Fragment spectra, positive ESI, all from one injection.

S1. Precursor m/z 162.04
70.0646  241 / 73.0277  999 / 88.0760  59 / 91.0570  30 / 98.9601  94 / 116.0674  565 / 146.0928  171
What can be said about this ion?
Unknown. RT 870 s.

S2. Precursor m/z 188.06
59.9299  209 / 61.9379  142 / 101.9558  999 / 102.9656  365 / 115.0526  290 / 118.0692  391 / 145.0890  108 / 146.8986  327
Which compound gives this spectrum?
Likely inorganic or metal-containing ion. Estimated probability 0.80. RT 871 s.

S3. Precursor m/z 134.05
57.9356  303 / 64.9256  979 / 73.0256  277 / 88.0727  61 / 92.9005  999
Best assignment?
Likely inorganic or metal-containing ion. Estimated probability 0.80. RT 871 s.

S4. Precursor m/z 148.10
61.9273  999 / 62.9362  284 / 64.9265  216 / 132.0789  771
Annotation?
Likely inorganic or metal-containing ion. This scan alone may not settle the call. Estimated probability 0.78. RT 871 s.

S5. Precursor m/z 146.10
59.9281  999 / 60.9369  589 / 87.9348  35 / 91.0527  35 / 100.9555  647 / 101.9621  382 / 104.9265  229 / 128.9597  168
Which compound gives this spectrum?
Likely inorganic or metal-containing ion. Estimated probability 0.80. RT 871 s.

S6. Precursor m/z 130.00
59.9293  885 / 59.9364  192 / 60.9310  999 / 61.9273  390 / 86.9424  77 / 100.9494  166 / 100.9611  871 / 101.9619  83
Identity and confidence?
Likely inorganic or metal-containing ion. This scan alone may not settle the call. Estimated probability 0.78. RT 872 s.

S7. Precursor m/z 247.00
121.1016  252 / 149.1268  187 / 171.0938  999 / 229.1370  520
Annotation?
Likely inorganic or metal-containing ion. This scan alone may not settle the call. Estimated probability 0.78. RT 873 s.

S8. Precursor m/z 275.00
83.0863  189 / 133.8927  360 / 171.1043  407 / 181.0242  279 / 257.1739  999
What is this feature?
Likely inorganic or metal-containing ion. This scan alone may not settle the call. Estimated probability 0.78. RT 873 s.

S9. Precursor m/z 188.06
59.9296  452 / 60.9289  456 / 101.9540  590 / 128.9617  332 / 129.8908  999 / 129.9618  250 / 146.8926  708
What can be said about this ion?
Likely inorganic or metal-containing ion. Estimated probability 0.80. RT 873 s.

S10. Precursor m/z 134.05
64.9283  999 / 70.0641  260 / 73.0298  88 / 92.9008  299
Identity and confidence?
Likely inorganic or metal-containing ion. This scan alone may not settle the call. Estimated probability 0.78. RT 874 s.

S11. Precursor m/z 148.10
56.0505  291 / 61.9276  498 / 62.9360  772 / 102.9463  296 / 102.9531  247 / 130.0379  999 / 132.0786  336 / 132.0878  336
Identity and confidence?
Likely inorganic or metal-containing ion. This scan alone may not settle the call. Estimated probability 0.78. RT 874 s.

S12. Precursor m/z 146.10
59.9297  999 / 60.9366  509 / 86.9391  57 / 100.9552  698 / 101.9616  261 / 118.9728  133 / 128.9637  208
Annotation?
Likely inorganic or metal-containing ion. Estimated probability 0.80. RT 874 s.

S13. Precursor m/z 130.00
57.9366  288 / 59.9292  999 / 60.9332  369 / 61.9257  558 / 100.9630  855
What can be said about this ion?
Likely inorganic or metal-containing ion. Estimated probability 0.80. RT 875 s.

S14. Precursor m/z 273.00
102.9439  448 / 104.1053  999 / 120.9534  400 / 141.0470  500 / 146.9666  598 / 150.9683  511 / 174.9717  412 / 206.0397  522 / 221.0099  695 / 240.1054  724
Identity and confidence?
Likely inorganic or metal-containing ion. This scan alone may not settle the call. Estimated probability 0.78. RT 875 s.

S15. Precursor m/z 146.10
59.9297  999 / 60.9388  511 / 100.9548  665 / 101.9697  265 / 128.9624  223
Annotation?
Likely inorganic or metal-containing ion. Estimated probability 0.80. RT 877 s.

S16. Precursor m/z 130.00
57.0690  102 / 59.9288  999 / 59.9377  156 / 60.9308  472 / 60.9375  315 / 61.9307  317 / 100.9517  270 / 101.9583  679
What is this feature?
Likely inorganic or metal-containing ion. Estimated probability 0.80. RT 877 s.

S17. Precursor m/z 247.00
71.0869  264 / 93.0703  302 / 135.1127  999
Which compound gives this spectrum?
Likely inorganic or metal-containing ion. This scan alone may not settle the call. Estimated probability 0.78. RT 878 s.

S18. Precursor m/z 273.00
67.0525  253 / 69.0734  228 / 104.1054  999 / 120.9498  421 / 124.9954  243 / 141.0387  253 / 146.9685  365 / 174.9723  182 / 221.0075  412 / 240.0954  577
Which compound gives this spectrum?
Likely inorganic or metal-containing ion. This scan alone may not settle the call. Estimated probability 0.78. RT 878 s.

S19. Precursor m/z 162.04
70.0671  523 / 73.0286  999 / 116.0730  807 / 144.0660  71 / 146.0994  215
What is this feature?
Fragments with one fitting formula: 73.0286 C3H5O2+. RT 878 s.

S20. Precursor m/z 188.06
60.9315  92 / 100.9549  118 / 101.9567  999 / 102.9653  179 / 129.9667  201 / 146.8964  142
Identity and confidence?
Likely inorganic or metal-containing ion. Estimated probability 0.80. RT 878 s.

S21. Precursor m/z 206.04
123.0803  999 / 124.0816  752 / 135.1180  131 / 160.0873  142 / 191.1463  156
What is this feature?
Unknown. RT 879 s.

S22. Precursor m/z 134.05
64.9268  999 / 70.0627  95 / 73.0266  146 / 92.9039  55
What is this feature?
Likely inorganic or metal-containing ion. This scan alone may not settle the call. Estimated probability 0.78. RT 879 s.

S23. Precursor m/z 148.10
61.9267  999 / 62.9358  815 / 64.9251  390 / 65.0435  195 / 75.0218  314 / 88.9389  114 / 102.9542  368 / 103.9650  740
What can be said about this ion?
Likely inorganic or metal-containing ion. Estimated probability 0.80. RT 879 s.

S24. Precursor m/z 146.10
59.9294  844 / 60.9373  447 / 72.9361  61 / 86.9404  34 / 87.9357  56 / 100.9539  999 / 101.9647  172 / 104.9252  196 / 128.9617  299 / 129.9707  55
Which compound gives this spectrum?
Likely inorganic or metal-containing ion. Estimated probability 0.80. RT 879 s.

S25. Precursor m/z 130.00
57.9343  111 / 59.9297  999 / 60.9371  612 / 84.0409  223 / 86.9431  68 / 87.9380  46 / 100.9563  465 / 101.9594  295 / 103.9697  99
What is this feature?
Likely inorganic or metal-containing ion. Estimated probability 0.80. RT 880 s.

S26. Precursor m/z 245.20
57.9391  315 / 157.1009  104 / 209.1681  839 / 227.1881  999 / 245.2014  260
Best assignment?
Likely inorganic or metal-containing ion. This scan alone may not settle the call. Estimated probability 0.78. RT 880 s.

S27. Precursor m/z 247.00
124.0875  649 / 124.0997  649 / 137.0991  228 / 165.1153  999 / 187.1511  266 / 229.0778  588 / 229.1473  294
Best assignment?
Likely inorganic or metal-containing ion. This scan alone may not settle the call. Estimated probability 0.78. RT 880 s.

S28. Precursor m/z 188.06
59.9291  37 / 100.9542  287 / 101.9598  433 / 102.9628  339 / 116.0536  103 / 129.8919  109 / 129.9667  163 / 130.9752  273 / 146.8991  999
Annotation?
Likely inorganic or metal-containing ion. Estimated probability 0.80. RT 881 s.

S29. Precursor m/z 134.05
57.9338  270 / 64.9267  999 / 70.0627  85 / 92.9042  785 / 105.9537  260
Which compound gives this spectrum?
Likely inorganic or metal-containing ion. Estimated probability 0.80. RT 881 s.

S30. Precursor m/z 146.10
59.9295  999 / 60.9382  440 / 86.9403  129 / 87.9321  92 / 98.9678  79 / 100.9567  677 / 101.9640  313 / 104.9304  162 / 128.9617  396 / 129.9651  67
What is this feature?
Likely inorganic or metal-containing ion. Estimated probability 0.80. RT 882 s.

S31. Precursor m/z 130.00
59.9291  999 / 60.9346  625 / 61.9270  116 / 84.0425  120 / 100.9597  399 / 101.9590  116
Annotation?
Likely inorganic or metal-containing ion. Estimated probability 0.80. RT 882 s.

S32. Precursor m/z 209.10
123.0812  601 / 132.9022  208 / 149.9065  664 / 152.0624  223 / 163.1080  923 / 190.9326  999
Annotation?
Likely inorganic or metal-containing ion. This scan alone may not settle the call. Estimated probability 0.78. RT 883 s.

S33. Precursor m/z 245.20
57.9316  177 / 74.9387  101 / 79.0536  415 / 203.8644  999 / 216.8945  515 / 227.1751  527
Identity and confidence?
Likely inorganic or metal-containing ion. This scan alone may not settle the call. Estimated probability 0.78. RT 883 s.

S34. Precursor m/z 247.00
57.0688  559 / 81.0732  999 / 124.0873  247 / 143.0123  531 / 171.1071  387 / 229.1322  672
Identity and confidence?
Likely inorganic or metal-containing ion. This scan alone may not settle the call. Estimated probability 0.78. RT 883 s.

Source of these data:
Source: Mus musculus
Mass spectrometer: ABI Sciex 5600 TripleTOF
Study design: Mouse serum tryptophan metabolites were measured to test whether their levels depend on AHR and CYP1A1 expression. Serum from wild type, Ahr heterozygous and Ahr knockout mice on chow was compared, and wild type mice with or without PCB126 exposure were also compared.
Material: serum
Genotype: Ahr heterozygous (Ahr+/-)
Treatment: none (chow diet)
Sample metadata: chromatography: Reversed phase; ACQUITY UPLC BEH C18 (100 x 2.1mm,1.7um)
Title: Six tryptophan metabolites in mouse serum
